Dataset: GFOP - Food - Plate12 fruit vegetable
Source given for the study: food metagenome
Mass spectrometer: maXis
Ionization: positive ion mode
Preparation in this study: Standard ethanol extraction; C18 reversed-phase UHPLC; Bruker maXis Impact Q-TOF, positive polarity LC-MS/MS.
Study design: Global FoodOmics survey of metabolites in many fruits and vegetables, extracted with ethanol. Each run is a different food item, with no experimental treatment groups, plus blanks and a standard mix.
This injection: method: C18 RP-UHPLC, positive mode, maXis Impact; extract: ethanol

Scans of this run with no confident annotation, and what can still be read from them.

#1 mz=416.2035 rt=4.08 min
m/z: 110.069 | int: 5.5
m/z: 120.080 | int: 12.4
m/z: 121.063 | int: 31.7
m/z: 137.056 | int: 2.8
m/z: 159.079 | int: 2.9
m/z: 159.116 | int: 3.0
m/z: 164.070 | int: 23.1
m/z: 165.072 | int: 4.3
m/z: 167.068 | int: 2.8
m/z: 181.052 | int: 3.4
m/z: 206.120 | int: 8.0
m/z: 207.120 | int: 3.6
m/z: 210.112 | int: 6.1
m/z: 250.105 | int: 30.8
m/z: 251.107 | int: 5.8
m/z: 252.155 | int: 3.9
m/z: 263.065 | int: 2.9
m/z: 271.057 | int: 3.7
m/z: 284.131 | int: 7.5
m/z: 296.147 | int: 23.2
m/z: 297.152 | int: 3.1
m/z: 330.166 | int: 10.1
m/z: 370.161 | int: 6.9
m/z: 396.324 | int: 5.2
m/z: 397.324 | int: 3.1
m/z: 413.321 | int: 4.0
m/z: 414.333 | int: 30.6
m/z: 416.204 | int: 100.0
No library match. No confident formula. Precursor loses C2H6O to 370.161. Fragments with one fitting formula: 120.080 C8H10N+.

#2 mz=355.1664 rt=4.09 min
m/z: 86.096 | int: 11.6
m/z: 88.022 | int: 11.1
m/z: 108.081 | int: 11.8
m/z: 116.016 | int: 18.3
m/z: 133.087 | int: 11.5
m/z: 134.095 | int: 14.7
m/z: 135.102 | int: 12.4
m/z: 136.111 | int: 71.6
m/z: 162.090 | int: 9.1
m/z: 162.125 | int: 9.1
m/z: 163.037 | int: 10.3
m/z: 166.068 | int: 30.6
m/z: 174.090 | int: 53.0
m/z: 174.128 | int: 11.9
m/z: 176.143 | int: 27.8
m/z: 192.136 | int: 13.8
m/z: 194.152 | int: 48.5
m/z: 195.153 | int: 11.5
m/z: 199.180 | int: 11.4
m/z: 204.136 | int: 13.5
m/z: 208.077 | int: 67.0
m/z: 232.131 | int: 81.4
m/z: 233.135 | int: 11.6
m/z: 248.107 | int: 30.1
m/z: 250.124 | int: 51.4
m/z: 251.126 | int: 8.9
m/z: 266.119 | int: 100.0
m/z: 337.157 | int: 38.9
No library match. No confident formula. Fragments with one fitting formula: 174.128 C12H16N+, 108.081 C7H10N+, 86.096 C5H12N+.

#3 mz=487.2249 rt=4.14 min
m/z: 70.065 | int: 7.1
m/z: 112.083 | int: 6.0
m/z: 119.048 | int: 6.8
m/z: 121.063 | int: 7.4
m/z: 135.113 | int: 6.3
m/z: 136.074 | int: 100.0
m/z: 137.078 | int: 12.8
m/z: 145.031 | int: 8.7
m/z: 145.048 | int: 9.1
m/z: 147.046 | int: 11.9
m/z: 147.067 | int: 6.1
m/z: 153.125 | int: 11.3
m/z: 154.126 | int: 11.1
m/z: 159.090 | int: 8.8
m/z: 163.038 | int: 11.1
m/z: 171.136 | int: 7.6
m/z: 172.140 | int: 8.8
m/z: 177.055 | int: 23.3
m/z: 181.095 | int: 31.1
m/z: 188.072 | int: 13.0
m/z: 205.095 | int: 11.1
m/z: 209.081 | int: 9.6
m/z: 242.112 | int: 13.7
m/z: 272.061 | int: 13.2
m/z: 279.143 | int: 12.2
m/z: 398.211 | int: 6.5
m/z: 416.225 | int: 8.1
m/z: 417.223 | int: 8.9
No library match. No confident formula. Fragments with one fitting formula: 147.067 C7H7N4+, 135.113 C5H15N2O2+, 70.065 C4H8N+.

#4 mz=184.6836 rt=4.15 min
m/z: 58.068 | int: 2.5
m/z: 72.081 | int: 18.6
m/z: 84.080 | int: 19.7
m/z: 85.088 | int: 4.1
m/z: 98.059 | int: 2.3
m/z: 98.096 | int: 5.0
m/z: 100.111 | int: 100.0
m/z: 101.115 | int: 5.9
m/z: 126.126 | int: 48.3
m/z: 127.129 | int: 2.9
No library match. No confident formula.

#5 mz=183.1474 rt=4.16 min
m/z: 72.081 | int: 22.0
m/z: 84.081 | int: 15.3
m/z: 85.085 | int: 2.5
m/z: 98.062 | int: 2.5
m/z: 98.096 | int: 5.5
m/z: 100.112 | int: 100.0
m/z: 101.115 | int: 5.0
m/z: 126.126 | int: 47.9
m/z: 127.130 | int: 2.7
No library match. No confident formula. Fragments with one fitting formula: 100.112 C6H14N+, 98.096 C6H12N+, 84.081 C5H10N+, 72.081 C4H10N+.

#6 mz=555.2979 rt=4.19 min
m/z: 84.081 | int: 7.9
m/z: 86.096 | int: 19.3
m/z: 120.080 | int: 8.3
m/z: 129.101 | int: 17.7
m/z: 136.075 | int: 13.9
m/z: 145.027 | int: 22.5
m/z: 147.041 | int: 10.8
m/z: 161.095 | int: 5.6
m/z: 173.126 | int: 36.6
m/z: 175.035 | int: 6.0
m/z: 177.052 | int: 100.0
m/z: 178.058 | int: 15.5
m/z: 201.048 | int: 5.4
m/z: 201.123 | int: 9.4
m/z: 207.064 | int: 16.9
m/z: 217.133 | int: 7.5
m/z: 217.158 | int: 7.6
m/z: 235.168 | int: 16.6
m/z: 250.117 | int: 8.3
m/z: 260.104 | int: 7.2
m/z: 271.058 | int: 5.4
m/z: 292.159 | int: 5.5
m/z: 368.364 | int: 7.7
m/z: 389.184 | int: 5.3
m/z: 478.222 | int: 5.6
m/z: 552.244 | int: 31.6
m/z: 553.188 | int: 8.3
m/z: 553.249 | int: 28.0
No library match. No confident formula. Fragments with one fitting formula: 86.096 C5H12N+, 84.081 C5H10N+.

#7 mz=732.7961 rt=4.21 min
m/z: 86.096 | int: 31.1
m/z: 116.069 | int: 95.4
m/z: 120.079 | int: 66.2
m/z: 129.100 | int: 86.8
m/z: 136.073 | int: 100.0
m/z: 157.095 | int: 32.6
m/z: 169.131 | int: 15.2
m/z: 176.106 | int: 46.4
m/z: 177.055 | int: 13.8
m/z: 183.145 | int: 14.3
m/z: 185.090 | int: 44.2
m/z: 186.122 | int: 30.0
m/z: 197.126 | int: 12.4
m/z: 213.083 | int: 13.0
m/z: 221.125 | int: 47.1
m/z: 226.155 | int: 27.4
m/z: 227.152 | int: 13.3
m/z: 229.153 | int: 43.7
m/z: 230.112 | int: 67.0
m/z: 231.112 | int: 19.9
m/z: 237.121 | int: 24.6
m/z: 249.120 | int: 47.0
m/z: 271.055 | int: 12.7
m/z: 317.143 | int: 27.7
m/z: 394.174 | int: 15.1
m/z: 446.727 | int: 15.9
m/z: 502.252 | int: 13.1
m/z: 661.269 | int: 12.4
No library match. No confident formula. Fragments with one fitting formula: 86.096 C5H12N+.

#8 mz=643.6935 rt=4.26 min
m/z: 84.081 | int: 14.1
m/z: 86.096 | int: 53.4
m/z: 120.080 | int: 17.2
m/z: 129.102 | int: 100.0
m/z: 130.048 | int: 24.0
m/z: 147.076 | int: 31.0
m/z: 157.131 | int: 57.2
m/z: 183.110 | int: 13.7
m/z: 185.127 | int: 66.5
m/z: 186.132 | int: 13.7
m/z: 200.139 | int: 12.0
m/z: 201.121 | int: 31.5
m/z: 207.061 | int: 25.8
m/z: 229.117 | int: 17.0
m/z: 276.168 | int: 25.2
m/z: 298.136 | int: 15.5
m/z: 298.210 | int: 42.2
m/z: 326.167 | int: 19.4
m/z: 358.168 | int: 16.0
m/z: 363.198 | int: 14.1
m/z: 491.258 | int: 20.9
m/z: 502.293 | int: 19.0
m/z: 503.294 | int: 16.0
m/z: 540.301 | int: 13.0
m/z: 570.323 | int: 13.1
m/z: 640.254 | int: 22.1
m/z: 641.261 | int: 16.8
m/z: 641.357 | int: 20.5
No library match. No confident formula. Fragments with one fitting formula: 86.096 C5H12N+, 84.081 C5H10N+.

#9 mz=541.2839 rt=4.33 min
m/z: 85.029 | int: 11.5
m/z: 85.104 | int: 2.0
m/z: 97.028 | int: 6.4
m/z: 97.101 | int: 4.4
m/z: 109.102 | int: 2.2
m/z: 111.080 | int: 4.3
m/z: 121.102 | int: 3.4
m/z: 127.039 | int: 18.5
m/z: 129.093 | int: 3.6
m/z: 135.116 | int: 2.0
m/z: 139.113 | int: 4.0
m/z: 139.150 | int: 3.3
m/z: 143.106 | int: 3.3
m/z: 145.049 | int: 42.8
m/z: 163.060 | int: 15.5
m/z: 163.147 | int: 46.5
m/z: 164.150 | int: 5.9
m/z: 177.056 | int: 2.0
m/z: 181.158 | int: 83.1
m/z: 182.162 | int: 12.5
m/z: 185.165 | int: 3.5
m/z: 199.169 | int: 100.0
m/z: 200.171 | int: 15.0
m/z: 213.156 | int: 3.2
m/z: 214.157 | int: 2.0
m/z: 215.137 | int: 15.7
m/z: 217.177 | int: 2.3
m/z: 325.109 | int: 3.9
Likely formula C24H44O13 ([M+H]+, ion C24H45O13+). Confidence 0.86.
Peak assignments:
- m/z 85.029 C4H5O2+
- m/z 97.028 C5H5O2+
- m/z 97.101 C7H13+
- m/z 111.080 C7H11O+
- m/z 127.039 C6H7O3+
- m/z 145.049 C6H9O4+
- m/z 163.060 C6H11O5+
- m/z 181.158 C12H21O+
- m/z 199.169 C12H23O2+

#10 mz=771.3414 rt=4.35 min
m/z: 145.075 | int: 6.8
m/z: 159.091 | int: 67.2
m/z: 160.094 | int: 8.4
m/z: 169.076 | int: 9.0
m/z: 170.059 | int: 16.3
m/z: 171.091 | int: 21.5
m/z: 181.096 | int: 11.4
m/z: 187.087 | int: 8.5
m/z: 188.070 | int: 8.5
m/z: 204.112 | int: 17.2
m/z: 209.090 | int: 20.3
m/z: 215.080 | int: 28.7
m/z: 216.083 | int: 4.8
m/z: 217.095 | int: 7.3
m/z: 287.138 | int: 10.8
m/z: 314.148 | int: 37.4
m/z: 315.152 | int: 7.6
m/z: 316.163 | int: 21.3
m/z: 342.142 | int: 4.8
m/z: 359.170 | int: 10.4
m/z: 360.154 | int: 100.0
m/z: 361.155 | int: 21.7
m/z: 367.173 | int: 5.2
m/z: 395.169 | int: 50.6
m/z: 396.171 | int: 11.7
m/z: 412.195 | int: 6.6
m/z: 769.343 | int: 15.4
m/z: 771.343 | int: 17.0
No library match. No confident formula. Fragments with one fitting formula: 159.091 C10H11N2+, 145.075 C9H9N2+.

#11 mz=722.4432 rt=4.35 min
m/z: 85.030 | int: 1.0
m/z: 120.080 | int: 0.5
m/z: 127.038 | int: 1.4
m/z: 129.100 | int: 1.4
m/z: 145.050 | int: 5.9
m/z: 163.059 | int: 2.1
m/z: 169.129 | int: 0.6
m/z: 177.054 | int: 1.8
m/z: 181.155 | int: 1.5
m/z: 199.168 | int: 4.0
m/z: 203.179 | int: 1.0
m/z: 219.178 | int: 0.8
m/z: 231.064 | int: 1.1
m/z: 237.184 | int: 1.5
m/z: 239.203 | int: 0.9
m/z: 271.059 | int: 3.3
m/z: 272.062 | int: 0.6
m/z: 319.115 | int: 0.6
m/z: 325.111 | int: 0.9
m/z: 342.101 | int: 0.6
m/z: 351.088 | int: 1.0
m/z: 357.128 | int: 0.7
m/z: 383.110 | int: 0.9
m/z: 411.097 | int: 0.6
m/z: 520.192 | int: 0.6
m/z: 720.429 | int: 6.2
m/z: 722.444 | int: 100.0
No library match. No confident formula. Fragments with one fitting formula: 145.050 C6H9O4+, 120.080 C8H10N+.

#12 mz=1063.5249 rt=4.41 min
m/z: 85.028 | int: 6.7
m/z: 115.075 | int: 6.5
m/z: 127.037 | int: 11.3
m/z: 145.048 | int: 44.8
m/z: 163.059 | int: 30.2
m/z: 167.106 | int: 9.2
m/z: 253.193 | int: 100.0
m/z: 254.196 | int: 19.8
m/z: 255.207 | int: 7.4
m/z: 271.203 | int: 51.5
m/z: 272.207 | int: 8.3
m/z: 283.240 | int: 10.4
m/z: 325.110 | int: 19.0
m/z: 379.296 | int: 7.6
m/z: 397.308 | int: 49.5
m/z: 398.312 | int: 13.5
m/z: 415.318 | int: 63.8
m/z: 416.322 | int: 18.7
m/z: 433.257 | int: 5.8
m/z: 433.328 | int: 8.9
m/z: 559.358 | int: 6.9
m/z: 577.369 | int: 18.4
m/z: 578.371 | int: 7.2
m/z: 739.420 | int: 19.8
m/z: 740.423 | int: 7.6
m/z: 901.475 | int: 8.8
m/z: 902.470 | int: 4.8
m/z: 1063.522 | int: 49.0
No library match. No confident formula. Precursor loses C12H20O10 to 739.420. Fragments with one fitting formula: 85.028 C4H5O2+.

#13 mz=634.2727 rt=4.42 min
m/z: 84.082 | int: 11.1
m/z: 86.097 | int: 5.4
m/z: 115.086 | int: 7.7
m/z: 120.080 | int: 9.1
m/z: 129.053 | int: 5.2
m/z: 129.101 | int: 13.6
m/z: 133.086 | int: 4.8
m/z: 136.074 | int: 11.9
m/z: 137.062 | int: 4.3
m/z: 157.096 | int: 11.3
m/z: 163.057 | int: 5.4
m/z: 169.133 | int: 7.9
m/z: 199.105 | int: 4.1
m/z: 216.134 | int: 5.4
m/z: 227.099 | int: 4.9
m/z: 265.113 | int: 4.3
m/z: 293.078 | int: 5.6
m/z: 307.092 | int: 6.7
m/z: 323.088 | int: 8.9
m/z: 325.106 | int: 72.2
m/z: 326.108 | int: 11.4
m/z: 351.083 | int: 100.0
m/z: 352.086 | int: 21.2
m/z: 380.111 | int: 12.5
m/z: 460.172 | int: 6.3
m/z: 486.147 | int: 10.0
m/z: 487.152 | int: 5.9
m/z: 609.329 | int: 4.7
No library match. No confident formula. Fragments with one fitting formula: 120.080 C8H10N+, 115.086 C5H11N2O+, 86.097 C5H12N+.

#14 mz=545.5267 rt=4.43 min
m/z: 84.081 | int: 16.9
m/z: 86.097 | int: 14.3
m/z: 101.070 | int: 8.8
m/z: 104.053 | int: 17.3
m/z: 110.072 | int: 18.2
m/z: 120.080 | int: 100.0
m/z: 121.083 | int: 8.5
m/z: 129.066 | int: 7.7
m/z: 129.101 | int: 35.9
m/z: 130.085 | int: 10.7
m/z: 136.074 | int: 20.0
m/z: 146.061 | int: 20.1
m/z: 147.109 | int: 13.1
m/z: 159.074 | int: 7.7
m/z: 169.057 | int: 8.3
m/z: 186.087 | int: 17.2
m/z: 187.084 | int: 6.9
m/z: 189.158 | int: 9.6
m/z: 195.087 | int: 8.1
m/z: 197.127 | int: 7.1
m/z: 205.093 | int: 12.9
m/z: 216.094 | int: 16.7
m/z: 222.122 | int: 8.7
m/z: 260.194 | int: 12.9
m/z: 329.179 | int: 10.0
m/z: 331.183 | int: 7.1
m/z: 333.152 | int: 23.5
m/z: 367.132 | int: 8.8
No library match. No confident formula. Fragments with one fitting formula: 84.081 C5H10N+.

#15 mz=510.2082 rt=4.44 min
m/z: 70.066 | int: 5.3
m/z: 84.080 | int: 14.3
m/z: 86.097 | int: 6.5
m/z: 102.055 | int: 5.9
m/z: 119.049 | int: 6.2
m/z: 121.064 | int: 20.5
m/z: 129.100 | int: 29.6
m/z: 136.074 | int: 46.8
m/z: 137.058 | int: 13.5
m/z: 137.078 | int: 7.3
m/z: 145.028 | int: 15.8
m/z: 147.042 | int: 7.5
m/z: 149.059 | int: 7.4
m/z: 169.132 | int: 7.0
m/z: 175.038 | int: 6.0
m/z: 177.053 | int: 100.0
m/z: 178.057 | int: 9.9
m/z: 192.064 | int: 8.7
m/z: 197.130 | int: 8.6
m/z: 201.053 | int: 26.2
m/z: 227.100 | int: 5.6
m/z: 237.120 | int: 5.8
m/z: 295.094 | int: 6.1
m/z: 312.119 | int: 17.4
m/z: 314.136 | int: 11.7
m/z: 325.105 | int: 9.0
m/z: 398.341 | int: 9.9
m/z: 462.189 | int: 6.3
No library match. No confident formula. Fragments with one fitting formula: 102.055 C4H8NO2+, 84.080 C5H10N+.
